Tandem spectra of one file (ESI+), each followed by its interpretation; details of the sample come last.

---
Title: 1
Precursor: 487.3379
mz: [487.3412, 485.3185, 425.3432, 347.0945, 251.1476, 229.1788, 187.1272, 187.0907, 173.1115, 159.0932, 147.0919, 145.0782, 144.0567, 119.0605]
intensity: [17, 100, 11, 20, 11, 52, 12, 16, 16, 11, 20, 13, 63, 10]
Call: Low-mass fragments fit 147.0919 C9H11N2+, 119.0605 C7H7N2+. Formula: undetermined. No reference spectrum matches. Observed at 4.7 min.

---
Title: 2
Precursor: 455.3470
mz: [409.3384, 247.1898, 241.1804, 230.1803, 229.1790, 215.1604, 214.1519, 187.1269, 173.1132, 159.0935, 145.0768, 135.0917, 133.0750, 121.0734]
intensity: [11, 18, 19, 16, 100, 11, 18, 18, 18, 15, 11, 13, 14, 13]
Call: Low-mass fragments fit 135.0917 C8H11N2+. Formula: undetermined. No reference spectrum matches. Observed at 4.6 min.

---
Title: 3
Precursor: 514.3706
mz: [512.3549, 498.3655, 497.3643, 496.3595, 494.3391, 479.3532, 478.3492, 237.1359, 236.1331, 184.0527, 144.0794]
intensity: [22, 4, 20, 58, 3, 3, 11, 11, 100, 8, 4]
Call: Mass differences fit H2O to 496.3595, 2 H2O to 478.3492. Formula: undetermined. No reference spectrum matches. Observed at 4.4 min.

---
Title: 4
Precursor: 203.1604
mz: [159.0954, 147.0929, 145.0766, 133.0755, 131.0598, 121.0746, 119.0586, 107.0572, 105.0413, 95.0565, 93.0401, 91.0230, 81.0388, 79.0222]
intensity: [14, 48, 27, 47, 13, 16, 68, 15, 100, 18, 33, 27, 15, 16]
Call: Formula: undetermined. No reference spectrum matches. Observed at 4.2 min.

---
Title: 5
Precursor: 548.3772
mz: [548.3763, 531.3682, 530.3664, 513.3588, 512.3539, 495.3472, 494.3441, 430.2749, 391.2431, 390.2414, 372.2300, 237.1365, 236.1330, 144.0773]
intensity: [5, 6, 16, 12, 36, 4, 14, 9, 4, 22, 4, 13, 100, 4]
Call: Mass differences fit H2O to 530.3664, 2 H2O to 512.3539, 3 H2O to 494.3441. Formula: undetermined. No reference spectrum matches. Observed at 3.5 min.

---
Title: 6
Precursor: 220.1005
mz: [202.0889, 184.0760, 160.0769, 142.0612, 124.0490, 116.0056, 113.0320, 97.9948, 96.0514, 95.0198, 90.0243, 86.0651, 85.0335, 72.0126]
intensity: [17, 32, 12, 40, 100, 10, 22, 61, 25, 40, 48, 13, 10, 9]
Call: Mass differences fit H2O to 202.0889. Formula: undetermined. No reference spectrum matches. Observed at 0.6 min.

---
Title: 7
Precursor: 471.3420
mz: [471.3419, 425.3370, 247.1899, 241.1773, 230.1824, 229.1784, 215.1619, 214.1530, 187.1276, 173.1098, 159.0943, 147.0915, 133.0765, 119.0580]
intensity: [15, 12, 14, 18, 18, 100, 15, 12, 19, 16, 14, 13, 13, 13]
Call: Mass differences fit CH2O2 to 425.3370. Low-mass fragments fit 147.0915 C9H11N2+, 133.0765 C8H9N2+. Formula: undetermined. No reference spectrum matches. Observed at 4.8 min.

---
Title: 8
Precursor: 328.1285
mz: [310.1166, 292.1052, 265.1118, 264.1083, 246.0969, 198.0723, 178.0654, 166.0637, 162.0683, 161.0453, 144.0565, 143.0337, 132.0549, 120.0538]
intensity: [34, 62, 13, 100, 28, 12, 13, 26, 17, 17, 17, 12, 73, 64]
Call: Mass differences fit H2O to 310.1166. Low-mass fragments fit 132.0549 C7H6N3+. Formula: undetermined. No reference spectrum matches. Observed at 0.6 min.

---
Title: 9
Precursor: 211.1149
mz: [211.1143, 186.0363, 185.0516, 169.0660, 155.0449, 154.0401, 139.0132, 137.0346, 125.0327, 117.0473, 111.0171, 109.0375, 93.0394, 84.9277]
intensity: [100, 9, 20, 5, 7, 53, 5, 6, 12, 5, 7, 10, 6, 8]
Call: Formula: undetermined. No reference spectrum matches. Observed at 4.4 min.

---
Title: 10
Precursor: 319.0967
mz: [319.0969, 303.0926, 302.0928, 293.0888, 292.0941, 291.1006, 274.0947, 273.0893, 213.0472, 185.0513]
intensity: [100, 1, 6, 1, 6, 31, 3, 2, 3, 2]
assignment: ["precursor", null, "C20H14O3+•", null, null, "C19H15O3+ (CO lost)", null, null, null, null]
Call: Tentative composition C20H15O4+. Observed at 3.9 min.

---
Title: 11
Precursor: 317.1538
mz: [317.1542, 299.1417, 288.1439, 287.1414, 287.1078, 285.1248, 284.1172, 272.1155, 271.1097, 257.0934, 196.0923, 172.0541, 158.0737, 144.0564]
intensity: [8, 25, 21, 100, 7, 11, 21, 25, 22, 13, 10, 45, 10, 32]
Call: Mass differences fit H2O to 299.1417, CH2O to 287.1414. Formula: undetermined. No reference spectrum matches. Observed at 3.4 min.

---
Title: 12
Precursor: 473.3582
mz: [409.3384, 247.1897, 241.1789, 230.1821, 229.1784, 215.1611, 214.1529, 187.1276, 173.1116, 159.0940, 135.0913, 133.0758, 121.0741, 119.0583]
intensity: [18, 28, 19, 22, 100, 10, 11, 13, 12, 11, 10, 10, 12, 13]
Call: Low-mass fragments fit 135.0913 C8H11N2+, 133.0758 C8H9N2+. Formula: undetermined. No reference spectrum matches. Observed at 4.6 min.

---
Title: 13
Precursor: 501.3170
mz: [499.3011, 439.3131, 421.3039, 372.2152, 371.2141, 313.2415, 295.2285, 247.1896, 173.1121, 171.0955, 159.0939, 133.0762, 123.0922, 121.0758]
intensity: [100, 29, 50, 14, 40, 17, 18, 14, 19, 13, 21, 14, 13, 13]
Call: Low-mass fragments fit 133.0762 C8H9N2+, 123.0922 C7H11N2+, 121.0758 C7H9N2+. Formula: undetermined. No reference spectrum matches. Observed at 4.3 min.

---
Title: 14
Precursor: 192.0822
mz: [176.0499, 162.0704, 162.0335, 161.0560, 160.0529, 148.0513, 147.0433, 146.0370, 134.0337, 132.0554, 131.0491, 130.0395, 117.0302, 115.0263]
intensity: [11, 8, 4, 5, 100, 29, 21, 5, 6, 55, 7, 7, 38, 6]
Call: Formula: undetermined. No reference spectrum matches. Observed at 3.4 min.

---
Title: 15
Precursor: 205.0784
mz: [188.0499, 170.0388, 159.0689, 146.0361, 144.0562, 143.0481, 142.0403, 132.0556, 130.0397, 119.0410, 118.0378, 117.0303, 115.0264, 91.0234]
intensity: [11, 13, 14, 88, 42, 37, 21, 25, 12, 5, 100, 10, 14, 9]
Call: Formula: undetermined. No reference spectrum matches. Observed at 1.0 min.

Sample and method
Organism: Tricholoma dulciolens
Instrument: impact HD
Setting: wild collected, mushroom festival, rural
Extract: methanol
Material: mushroom fruiting body tissue
Dataset: Mount Pisgah Mushrooms 2019 Samples
Keywords: Mushrooms, Mount Pisgah
MassIVE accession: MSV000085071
